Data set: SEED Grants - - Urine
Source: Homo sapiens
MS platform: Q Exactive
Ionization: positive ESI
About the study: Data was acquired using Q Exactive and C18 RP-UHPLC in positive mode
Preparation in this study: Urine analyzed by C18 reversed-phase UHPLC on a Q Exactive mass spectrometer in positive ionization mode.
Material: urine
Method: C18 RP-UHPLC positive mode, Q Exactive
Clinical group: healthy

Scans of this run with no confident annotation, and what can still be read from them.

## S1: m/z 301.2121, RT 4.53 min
VERY STRONG, above 60% of base peak | 130.0498 [C5H8NO3+ (loss of C10H21NO)]
STRONG, 25-60% | 85.0284 [C4H5O2+] / 129.0658 [C5H9N2O2+ (loss of C10H20O2)] / 133.1011 [C10H13+ (loss of C5H16N2O4)] / 147.0763 [C5H11N2O3+ (loss of C10H18O)] / 173.1325 [C13H17+ (loss of C2H12N2O4)]
MEDIUM, 5-25% | 69.0702 [C5H9+] / 81.0700 [C6H9+] / 83.0605 [C4H7N2+] / 84.0444 [C4H6NO+] / 93.0698 [C7H9+] / 95.0855 [C7H11+] / 101.0709 [C4H9N2O+] / 105.0698 [C8H9+ (loss of C7H20N2O4)] / 109.1011 [C8H13+ (loss of C7H16N2O4)] / 112.0757 [C6H10NO+ (loss of C9H19NO3)] / 131.0854 [C10H11+ (loss of C5H18N2O4)] / 147.1167 [C11H15+ (loss of C4H14N2O4)] / 159.1167 [C12H15+ (loss of C3H14N2O4)] / 172.1694 [C10H22NO+ (loss of C5H7NO3)] / 255.2106 / 301.2149 [C15H29N2O4+ (precursor)]
Best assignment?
Tentative composition C15H29N2O4+. This scan alone may not settle the call.

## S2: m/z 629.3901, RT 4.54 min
VERY STRONG, above 60% of base peak | 381.3152 / 399.3257 [C27H43O2+]
STRONG, 25-60% | 363.3047
MEDIUM, 5-25% | 81.0700 [C6H9+] / 107.0854 [C8H11+] / 109.1012 [C8H13+] / 127.1117 [C8H15O+] / 141.0182 [C6H5O4+] / 143.1066 [C8H15O2+] / 145.1012 [C11H13+] / 159.1168 [C12H15+] / 173.1324 [C13H17+] / 201.1635 [C15H21+] / 213.1637 [C16H21+] / 215.1796 [C16H23+] / 227.1791 [C17H23+] / 253.1948 [C19H25+] / 255.2105 [C19H27+] / 281.2263 [C21H29+] / 295.2411 [C22H31+] / 382.3185 / 417.3360 [C27H45O3+]
Identity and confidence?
Ion C33H57O11+, likely [M+H]+ of C33H56O11; structure open.

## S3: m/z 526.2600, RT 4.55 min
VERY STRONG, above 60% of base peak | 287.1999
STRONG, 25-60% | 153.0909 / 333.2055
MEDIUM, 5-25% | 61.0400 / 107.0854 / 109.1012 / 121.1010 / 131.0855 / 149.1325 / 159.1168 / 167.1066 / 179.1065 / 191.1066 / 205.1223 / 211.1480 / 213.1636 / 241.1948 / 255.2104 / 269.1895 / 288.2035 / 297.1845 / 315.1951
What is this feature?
Tentative formulas, best first: C21H40N3O12+ 0.10. Fragments with one fitting formula: 159.1168 C12H15+, 149.1325 C11H17+, 131.0855 C10H11+, 121.1010 C9H13+, 109.1012 C8H13+, 107.0854 C8H11+.

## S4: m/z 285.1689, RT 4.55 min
VERY STRONG, above 60% of base peak | 109.1012 [C8H13+ (loss of C7H12O5)] / 133.1011 [C10H13+ (loss of C5H12O5)]
STRONG, 25-60% | 107.0855 [C8H11+ (loss of C7H14O5)] / 151.1117 [C10H15O+ (loss of C5H10O4)] / 169.1223 [C10H17O2+ (loss of C5H8O3)]
MEDIUM, 5-25% | 67.0545 [C5H7+] / 69.0702 [C5H9+] / 71.0494 [C4H7O+] / 81.0700 [C6H9+] / 85.0285 [C4H5O2+] / 91.0542 [C7H7+ (loss of C8H18O5)] / 93.0698 [C7H9+ (loss of C8H16O5)] / 99.0440 [C5H7O2+ (loss of C10H18O3)] / 105.0698 [C8H9+ (loss of C7H16O5)] / 123.1167 [C9H15+ (loss of C6H10O5)] / 134.1044 / 141.1272 [C9H17O+ (loss of C6H8O4)] / 145.1010 [C11H13+ (loss of C4H12O5)]
WEAK, below 5% | 83.0492 [C5H7O+] / 109.0649 / 113.0597 / 127.0755 [C7H11O2+ (loss of C8H14O3)]
Best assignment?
Tentative composition C15H25O5+.

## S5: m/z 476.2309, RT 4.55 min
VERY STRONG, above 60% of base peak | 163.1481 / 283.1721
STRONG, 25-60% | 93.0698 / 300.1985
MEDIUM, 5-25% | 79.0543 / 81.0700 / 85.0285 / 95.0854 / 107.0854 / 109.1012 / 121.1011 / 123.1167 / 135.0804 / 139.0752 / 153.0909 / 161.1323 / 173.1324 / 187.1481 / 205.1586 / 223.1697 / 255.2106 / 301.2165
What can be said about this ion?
Tentative formulas, best first: C22H38NO8S+ 0.45. Precursor loses C6H8O6 to 300.1985. Fragments with one fitting formula: 173.1324 C13H17+, 163.1481 C12H19+, 161.1323 C12H17+, 135.0804 C9H11O+, 123.1167 C9H15+, 121.1011 C9H13+, 109.1012 C8H13+, 107.0854 C8H11+, 95.0854 C7H11+, 93.0698 C7H9+, 85.0285 C4H5O2+, 81.0700 C6H9+, 79.0543 C6H7+.

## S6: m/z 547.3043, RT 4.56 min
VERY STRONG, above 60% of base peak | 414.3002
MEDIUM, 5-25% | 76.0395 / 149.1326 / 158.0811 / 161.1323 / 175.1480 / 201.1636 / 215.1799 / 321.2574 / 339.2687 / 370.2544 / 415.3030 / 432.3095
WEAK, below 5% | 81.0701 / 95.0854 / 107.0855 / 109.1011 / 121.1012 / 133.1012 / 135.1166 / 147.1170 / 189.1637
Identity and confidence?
Ion formula C26H47N2O8S+; adduct and structure open.

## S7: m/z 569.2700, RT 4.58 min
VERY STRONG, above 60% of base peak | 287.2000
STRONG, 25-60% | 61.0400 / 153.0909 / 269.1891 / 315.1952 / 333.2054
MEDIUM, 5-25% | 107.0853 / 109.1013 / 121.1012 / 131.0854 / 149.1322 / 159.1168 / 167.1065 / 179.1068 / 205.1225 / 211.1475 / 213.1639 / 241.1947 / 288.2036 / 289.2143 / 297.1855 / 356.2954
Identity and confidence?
Tentative formulas, best first: C27H41N2O11+ 0.31. Fragments with one fitting formula: 159.1168 C12H15+, 149.1322 C11H17+, 131.0854 C10H11+, 121.1012 C9H13+, 109.1013 C8H13+, 107.0853 C8H11+.

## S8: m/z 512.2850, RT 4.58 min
VERY STRONG, above 60% of base peak | 173.1325 [C13H17+] / 255.2106 [C19H27+] / 301.2152 [C20H29O2+]
STRONG, 25-60% | 137.0596 [C8H9O2+]
MEDIUM, 5-25% | 81.0700 [C6H9+] / 85.0287 [C4H5O2+] / 95.0857 [C7H11+] / 109.1013 [C8H13+] / 123.1167 [C9H15+] / 131.0855 [C10H11+] / 133.1012 [C10H13+] / 135.1167 [C10H15+] / 147.1169 [C11H15+] / 159.1168 [C12H15+] / 179.1064 [C11H15O2+] / 193.1223 [C12H17O2+] / 199.1486 [C15H19+] / 213.1644 [C16H21+] / 245.1534 [C16H21O2+] / 256.2140 / 273.2217 [C19H29O+] / 302.2179
What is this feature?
Ion C26H42NO9+, likely [M+NH4]+ of C26H38O9; structure open. This scan alone may not settle the call.

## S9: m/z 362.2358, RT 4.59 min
VERY STRONG, above 60% of base peak | 85.0284 [C4H5O2+]
STRONG, 25-60% | 362.2359 [C18H36NO4S+ (precursor)]
MEDIUM, 5-25% | 60.0811 [C3H10N+] / 130.0862 [C6H12NO2+] / 133.1009 [C10H13+] / 135.1167 [C10H15+] / 151.1118 [C10H15O+] / 153.1273 [C10H17O+] / 169.1223 [C10H17O2+ (loss of C8H19NO2S)] / 255.1586 [C14H23O4+ (loss of C4H13NS)]
WEAK, below 5% | 61.0401 / 69.0700 / 81.0699 / 84.0809 / 86.0317 / 93.0699 / 95.0854 / 107.0855 [C8H11+] / 109.1010 [C8H13+] / 123.1167 / 144.1017 / 241.1433
What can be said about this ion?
Tentative composition C18H36NO4S+.
Ranked candidates for C18H36NO4S [M]+: C[N+](C)(C)CC(CC(=O)O)OC(=O)CCCCCCCCCCS (in silico), p=0.08; CSCCCCCCCCCC(=O)OC(CC(=O)O)C[N+](C)(C)C (in silico), p=0.08; something else, p=0.84

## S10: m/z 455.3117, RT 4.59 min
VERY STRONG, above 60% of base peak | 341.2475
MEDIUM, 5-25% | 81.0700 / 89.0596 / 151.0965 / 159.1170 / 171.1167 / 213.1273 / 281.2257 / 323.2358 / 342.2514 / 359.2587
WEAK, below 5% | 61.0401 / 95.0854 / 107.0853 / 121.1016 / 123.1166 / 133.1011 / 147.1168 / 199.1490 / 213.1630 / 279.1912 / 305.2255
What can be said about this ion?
Tentative formulas, best first: C24H43N2O6+ 0.44. Fragments with one fitting formula: 171.1167 C13H15+, 159.1170 C12H15+, 89.0596 C4H9O2+, 81.0700 C6H9+.

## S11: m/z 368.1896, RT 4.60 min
VERY STRONG, above 60% of base peak | 122.0269 [C3H8NO2S+] / 131.0855 [C10H11+] / 187.1481 [C14H19+ (loss of C5H11NO4S)]
STRONG, 25-60% | 79.0544 [C6H7+] / 91.0542 [C7H7+] / 93.0699 [C7H9+] / 95.0855 [C7H11+] / 105.0698 [C8H9+] / 109.1013 [C8H13+] / 117.0699 [C9H9+] / 119.0853 [C9H11+] / 145.1010 [C11H13+]
MEDIUM, 5-25% | 67.0547 [C5H7+] / 69.0701 [C5H9+] / 81.0699 [C6H9+] / 107.0856 [C8H11+] / 121.1013 [C9H13+] / 129.0698 [C10H9+] / 133.1010 [C10H13+] / 159.1171 [C12H15+] / 161.1326 [C12H17+] / 368.1891 [C19H30NO4S+ (precursor)]
Annotation?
Ion C19H30NO4S+, likely [M+H]+ of C19H29NO4S; structure open.

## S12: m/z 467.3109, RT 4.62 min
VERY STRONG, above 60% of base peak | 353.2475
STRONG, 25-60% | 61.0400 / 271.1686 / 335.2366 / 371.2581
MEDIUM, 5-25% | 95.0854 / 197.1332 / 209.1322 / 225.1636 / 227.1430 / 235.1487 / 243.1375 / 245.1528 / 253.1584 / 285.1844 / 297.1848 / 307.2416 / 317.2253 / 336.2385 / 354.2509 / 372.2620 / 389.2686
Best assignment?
Tentative formulas, best first: C25H43N2O6+ 0.41. Fragments with one fitting formula: 95.0854 C7H11+.

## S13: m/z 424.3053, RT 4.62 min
VERY STRONG, above 60% of base peak | 353.2476 [C24H33O2+ (loss of H9NO3)]
STRONG, 25-60% | 335.2365 [C24H31O+ (loss of H11NO4)] / 371.2579 [C24H35O3+ (loss of 2 H2O + NH3)] / 389.2691 [C24H37O4+ (loss of H2O + NH3)]
MEDIUM, 5-25% | 81.0700 [C6H9+] / 95.0854 [C7H11+] / 145.1013 [C11H13+] / 209.1329 [C16H17+] / 213.1636 [C16H21+] / 227.1438 [C16H19O+ (loss of C8H23NO4)] / 235.1486 / 243.1377 / 245.1538 / 253.1589 / 271.1689 / 307.2405 [C23H31+ (loss of CH11NO5)] / 317.2256 / 354.2506 / 407.2795 [C24H39O5+ (loss of NH3)]
WEAK, below 5% | 285.1840 / 297.1841 / 372.2621
Best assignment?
[M+NH4]+ of C24H38O5; best candidate, uncertain: 7-Ketodeoxycholic acid, CC(CCC(=O)O)C1CCC2C3C(=O)CC4CC(O)CCC4(C)C3CC(O)C12C. Likely class: Steroids and steroid derivatives.
Ranked candidates for C24H38O5 [M+NH4]+: 7-Ketodeoxycholic acid, CC(CCC(=O)O)C1CCC2C3C(=O)CC4CC(O)CCC4(C)C3CC(O)C12C, p=0.66; something else, p=0.34

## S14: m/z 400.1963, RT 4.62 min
VERY STRONG, above 60% of base peak | 161.1324 [C12H17+]
MEDIUM, 5-25% | 81.0700 [C6H9+] / 85.0285 [C4H5O2+] / 105.0700 [C8H9+] / 109.1012 [C8H13+] / 123.1169 [C9H15+] / 141.0185 [C6H5O4+] / 162.1362 / 207.1380 [C13H19O2+ (loss of C6H11NO6)] / 224.1652 [C13H22NO2+ (loss of C6H8O6)] / 381.3157
WEAK, below 5% | 93.0699 / 95.0856 [C7H11+] / 119.0853 / 145.1014 / 159.0286 / 159.1173 / 382.3171
Best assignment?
Tentatively CC(C)Cc1ccc(C(C)C(=O)OC2OC(C(=O)O)C(O)C(O)C2O)cc1 or a related isomer (C19H26O8, [M+NH4]+).
Ranked candidates for C19H26O8 [M+NH4]+: CC(C)Cc1ccc(C(C)C(=O)OC2OC(C(=O)O)C(O)C(O)C2O)cc1, p=0.68; something else, p=0.32

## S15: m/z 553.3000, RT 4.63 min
VERY STRONG, above 60% of base peak | 85.0285 [C4H5O2+]
STRONG, 25-60% | 61.0400 / 130.0498 / 189.0908 [C12H13O2+] / 553.2943 [C29H45O10+ (precursor)]
MEDIUM, 5-25% | 60.0811 / 81.0700 [C6H9+] / 84.0445 / 91.0542 [C7H7+] / 95.0854 [C7H11+] / 117.0697 [C9H9+] / 119.0854 [C9H11+] / 123.1169 [C9H15+] / 131.0855 [C10H11+] / 143.0855 [C11H11+] / 144.1018 / 157.1012 [C12H13+] / 203.1064 [C13H15O2+] / 253.1944 [C19H25+] / 271.2054 [C19H27O+] / 299.1998 [C20H27O2+] / 331.1901 [C20H27O4+]
Annotation?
Tentative composition C29H45O10+.
